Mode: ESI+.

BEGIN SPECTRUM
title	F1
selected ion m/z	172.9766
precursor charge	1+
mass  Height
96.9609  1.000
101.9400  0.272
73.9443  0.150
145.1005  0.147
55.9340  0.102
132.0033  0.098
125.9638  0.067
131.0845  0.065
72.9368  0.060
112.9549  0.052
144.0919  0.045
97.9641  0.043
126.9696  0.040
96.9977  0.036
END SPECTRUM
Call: Likely inorganic or metal-containing ion. Estimated probability 0.80. Elutes at 338 s.

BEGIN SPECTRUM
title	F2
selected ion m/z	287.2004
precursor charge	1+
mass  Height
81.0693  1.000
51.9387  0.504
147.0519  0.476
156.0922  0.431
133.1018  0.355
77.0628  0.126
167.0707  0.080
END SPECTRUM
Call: Ion formula probably C19H27O2+. This scan alone may not settle the call. Estimated probability 0.73. Elutes at 361 s.
Peak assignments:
- 156.0922 C12H12+•
- 133.1018 C10H13+
- 81.0693 C6H9+

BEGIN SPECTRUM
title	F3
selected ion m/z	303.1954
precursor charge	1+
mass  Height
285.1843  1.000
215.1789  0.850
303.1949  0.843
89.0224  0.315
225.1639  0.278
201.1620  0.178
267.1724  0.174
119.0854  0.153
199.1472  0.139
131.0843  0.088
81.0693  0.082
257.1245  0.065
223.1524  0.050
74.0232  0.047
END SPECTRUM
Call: Ion C19H27O3+, likely [M+H]+ of C19H26O3; structure open. Estimated probability 0.82. Elutes at 360 s.
Peak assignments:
- 303.1949 precursor
- 285.1843 C19H25O2+ (H2O lost)
- 225.1639 C17H21+ (C2H6O3 lost)
- 215.1789 C16H23+ (C3H4O3 lost)
- 199.1472 C15H19+
- 131.0843 C10H11+
- 119.0854 C9H11+
- 89.0224 C3H5O3+
- 81.0693 C6H9+

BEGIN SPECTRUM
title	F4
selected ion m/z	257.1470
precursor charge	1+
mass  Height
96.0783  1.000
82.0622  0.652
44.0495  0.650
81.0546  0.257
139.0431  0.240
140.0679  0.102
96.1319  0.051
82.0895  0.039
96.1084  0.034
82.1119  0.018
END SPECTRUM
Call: Ion formula probably C10H22N2NaO4+. Estimated probability 0.65. Elutes at 334 s.
Peak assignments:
- 140.0679 C5H11NNaO2+
- 96.0783 C4H11NNa+
- 82.0622 C3H9NNa+
- 44.0495 C2H6N+

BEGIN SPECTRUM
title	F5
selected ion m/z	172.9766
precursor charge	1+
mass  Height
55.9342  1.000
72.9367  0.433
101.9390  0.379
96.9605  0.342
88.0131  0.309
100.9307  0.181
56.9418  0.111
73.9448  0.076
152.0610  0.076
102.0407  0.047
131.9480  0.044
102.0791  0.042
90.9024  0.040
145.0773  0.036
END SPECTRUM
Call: Likely inorganic or metal-containing ion. Estimated probability 0.80. Elutes at 326 s.

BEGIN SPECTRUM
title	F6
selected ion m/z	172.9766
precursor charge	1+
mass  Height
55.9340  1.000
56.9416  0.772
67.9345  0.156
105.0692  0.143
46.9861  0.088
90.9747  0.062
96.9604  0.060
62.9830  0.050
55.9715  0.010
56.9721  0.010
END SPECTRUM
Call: Likely inorganic or metal-containing ion. Estimated probability 0.80. Elutes at 329 s.

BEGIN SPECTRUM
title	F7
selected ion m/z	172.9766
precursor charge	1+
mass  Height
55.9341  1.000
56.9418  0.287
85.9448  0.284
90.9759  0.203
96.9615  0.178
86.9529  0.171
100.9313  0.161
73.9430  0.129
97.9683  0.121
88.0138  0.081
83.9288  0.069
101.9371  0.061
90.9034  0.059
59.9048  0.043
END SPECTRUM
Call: Likely inorganic or metal-containing ion. Estimated probability 0.80. Elutes at 329 s.

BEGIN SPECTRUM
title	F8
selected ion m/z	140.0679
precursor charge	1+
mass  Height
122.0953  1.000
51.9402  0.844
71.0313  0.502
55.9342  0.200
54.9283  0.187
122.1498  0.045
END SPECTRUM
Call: Ion formula probably C5H11NNaO2+. This scan alone may not settle the call. Much of the strong signal is not assigned to this ion. Elutes at 335 s.

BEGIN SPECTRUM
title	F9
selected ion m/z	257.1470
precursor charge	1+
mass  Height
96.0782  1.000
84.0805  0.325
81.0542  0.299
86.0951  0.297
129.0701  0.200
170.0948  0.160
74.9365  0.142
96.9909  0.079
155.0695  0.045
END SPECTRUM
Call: Ion formula probably C10H22N2NaO4+. This scan alone may not settle the call. Estimated probability 0.69. Elutes at 339 s.
Peak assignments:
- 155.0695 C8H11O3+
- 129.0701 C10H9+
- 96.9909 C4HO3+
- 96.0782 C4H11NNa+
- 84.0805 C5H10N+

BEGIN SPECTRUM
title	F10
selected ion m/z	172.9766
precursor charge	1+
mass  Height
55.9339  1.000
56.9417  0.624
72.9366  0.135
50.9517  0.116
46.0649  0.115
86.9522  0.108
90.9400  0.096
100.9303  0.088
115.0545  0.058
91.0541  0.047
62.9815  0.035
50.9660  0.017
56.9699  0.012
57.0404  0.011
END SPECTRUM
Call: Likely inorganic or metal-containing ion. Estimated probability 0.80. Elutes at 353 s.

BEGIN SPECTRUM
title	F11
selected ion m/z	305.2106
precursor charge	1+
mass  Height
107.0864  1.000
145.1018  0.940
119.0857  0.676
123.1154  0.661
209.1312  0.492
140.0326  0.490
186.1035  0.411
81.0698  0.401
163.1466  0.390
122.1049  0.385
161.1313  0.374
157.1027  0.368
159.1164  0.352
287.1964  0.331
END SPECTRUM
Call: Ion formula C19H29O3+; adduct and structure open. Elutes at 360 s.

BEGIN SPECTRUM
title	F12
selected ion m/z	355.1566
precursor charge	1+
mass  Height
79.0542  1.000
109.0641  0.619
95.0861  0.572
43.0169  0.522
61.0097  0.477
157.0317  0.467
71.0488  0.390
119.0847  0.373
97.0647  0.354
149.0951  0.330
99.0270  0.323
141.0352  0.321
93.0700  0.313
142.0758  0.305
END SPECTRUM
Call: Ion C18H27O5S+, likely [M+H]+ of C18H26O5S; structure open. Estimated probability 0.83. Elutes at 365 s.
Peak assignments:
- 157.0317 C7H9O2S+
- 149.0951 C10H13O+
- 119.0847 C9H11+
- 109.0641 C7H9O+
- 99.0270 C5H7S+
- 97.0647 C6H9O+
- 95.0861 C7H11+
- 93.0700 C7H9+
- 79.0542 C6H7+
- 71.0488 C4H7O+
- 61.0097 C2H5S+
- 43.0169 C2H3O+
Candidates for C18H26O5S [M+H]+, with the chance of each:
- 19-nortestosterone sulfate, CC12CCC3C4CCC(=O)C=C4CCC3C1CCC2OS(=O)(=O)O: 0.23
- none of these: 0.77

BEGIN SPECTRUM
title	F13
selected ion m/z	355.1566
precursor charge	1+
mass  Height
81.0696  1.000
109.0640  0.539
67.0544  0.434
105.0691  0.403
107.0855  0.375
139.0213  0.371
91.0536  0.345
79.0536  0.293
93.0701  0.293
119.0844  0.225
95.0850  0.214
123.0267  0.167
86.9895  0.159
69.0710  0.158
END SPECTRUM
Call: [M+H]+ of C18H26O5S; a weak lead is 19-nortestosterone sulfate, CC12CCC3C4CCC(=O)C=C4CCC3C1CCC2OS(=O)(=O)O or something close to it. Estimated probability 0.52. Elutes at 363 s.
Peak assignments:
- 139.0213 C7H7OS+
- 123.0267 C7H7S+
- 119.0844 C9H11+
- 109.0640 C7H9O+
- 107.0855 C8H11+
- 105.0691 C8H9+
- 95.0850 C7H11+
- 93.0701 C7H9+
- 91.0536 C7H7+
- 86.9895 C3H3OS+
- 81.0696 C6H9+
- 79.0536 C6H7+
- 67.0544 C5H7+
Candidates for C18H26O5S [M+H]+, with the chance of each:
- 19-nortestosterone sulfate, CC12CCC3C4CCC(=O)C=C4CCC3C1CCC2OS(=O)(=O)O: 0.39
- none of these: 0.61

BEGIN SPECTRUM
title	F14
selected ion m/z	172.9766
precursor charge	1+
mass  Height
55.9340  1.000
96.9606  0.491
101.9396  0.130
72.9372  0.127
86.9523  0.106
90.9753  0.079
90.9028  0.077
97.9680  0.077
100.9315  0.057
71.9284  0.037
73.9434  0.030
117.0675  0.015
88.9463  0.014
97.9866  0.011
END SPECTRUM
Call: Likely inorganic or metal-containing ion. Estimated probability 0.80. Elutes at 331 s.

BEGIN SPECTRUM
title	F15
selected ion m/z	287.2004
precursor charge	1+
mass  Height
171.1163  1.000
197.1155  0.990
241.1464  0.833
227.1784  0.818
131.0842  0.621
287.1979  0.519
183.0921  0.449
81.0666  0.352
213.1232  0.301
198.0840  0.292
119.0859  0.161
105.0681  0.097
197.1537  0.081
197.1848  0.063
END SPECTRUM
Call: Precursor loses C2H4O2 to 227.1784. Small ions: 171.1163 C13H15+. Formula: undetermined. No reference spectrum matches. Elutes at 361 s.

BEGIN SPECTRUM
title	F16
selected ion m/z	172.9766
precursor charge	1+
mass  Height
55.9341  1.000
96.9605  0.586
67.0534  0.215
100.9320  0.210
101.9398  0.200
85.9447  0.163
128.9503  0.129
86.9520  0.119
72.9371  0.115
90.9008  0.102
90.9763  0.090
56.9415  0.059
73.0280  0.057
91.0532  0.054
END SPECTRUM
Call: Likely inorganic or metal-containing ion. Estimated probability 0.80. Elutes at 352 s.

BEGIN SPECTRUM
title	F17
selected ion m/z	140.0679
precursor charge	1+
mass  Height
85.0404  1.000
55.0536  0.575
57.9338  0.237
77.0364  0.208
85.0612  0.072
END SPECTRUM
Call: Ion formula C5H11NNaO2+; adduct and structure open. This scan alone may not settle the call. Much of the strong signal is not assigned to this ion. Elutes at 352 s.

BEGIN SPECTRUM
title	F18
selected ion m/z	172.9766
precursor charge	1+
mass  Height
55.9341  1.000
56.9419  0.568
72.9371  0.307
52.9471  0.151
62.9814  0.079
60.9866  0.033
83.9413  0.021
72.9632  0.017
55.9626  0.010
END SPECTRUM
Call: Likely inorganic or metal-containing ion. Estimated probability 0.80. Elutes at 326 s.

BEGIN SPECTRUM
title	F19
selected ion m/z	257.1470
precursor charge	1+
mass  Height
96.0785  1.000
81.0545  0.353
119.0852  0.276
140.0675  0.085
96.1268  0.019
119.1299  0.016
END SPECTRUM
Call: Ion formula probably C10H22N2NaO4+. Estimated probability 0.77. Elutes at 326 s.
Peak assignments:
- 140.0675 C5H11NNaO2+
- 119.0852 C9H11+
- 96.0785 C4H11NNa+

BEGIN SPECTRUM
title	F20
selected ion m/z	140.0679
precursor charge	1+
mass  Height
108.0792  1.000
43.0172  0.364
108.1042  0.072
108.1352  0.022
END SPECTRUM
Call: Ion formula probably C5H11NNaO2+. This scan alone may not settle the call. Elutes at 349 s.

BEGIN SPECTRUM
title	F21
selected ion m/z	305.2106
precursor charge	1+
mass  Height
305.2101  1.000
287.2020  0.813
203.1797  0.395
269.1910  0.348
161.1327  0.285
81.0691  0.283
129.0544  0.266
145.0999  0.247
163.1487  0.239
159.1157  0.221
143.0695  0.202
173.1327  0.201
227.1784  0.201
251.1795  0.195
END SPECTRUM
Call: Ion formula C19H29O3+; adduct and structure open. Estimated probability 0.99. Elutes at 358 s.
Peak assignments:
- 305.2101 precursor
- 251.1795 C19H23+ (3 H2O lost)
- 227.1784 C17H23+ (C2H6O3 lost)
- 203.1797 C15H23+
- 173.1327 C13H17+
- 161.1327 C12H17+
- 159.1157 C12H15+
- 145.0999 C11H13+
- 143.0695 C7H11O3+
- 129.0544 C6H9O3+
- 81.0691 C6H9+

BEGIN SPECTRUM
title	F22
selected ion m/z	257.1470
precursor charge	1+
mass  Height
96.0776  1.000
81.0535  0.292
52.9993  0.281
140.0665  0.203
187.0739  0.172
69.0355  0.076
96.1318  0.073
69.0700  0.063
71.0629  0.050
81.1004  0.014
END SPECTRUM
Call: Ion formula probably C10H22N2NaO4+. This scan alone may not settle the call. Estimated probability 0.69. Elutes at 338 s.
Peak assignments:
- 96.0776 C4H11NNa+
- 69.0700 C5H9+
- 52.9993 CH2NaO+

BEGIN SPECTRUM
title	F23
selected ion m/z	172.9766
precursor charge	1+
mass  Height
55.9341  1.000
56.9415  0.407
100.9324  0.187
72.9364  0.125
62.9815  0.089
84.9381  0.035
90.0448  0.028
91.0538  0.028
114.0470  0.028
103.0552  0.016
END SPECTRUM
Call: Likely inorganic or metal-containing ion. Estimated probability 0.80. Elutes at 333 s.

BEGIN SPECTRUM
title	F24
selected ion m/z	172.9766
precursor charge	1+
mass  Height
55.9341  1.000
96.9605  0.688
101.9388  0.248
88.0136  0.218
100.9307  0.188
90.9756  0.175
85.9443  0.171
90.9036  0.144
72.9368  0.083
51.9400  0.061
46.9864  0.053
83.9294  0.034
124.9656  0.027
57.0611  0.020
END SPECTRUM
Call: Likely inorganic or metal-containing ion. Estimated probability 0.80. Elutes at 332 s.

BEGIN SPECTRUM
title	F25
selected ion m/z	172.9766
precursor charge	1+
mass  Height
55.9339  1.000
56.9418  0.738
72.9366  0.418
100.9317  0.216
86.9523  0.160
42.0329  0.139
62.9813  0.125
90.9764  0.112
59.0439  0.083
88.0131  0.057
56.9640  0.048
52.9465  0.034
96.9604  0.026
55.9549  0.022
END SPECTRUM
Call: Likely inorganic or metal-containing ion. Estimated probability 0.80. Elutes at 332 s.

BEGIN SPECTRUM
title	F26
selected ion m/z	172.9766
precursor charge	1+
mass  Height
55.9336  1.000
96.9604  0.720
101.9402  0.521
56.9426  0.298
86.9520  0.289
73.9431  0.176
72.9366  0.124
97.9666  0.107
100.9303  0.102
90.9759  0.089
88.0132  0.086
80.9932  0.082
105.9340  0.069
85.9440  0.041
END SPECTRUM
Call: Likely inorganic or metal-containing ion. Estimated probability 0.80. Elutes at 333 s.

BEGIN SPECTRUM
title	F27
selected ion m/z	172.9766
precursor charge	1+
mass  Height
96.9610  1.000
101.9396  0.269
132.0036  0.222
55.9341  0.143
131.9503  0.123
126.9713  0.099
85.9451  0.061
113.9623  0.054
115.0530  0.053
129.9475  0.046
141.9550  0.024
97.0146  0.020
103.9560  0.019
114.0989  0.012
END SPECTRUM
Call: Likely inorganic or metal-containing ion. Estimated probability 0.80. Elutes at 331 s.

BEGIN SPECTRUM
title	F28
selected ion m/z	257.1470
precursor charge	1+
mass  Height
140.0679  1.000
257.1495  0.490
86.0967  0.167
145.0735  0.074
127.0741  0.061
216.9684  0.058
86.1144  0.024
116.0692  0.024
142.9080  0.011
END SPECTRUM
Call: Ion formula probably C10H22N2NaO4+. Estimated probability 0.71. Elutes at 339 s.
Peak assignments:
- 257.1495 precursor
- 140.0679 C5H11NNaO2+
- 127.0741 C7H11O2+
- 86.0967 C5H12N+

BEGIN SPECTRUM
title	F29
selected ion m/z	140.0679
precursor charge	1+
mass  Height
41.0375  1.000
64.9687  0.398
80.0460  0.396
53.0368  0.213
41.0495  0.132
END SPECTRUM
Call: Ion C5H11NNaO2+, likely [M+Na]+ of C5H11NO2; structure open. This scan alone may not settle the call. Estimated probability 0.80. Elutes at 340 s.
Peak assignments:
- 80.0460 C3H7NNa+ (C2H4O2 lost)
- 41.0375 C3H5+ (C2H6NNaO2 lost)
Candidates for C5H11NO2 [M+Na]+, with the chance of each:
- Isovaline, CCC(C)(N)C(=O)O: 0.16
- VALINE, CC(C)C(N)C(=O)O: 0.04
- Amyl nitrite, CC(C)CCON=O: 0.04
- none of these: 0.76

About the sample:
Organism: Aspergillus section Flavi
Mass spectrometer: Agilent Quadrupole Time-of-Flight LC/MS
Material: agar culture plugs
Medium: Czapek yeast agar (CYA)
Time: 7 days
Extract: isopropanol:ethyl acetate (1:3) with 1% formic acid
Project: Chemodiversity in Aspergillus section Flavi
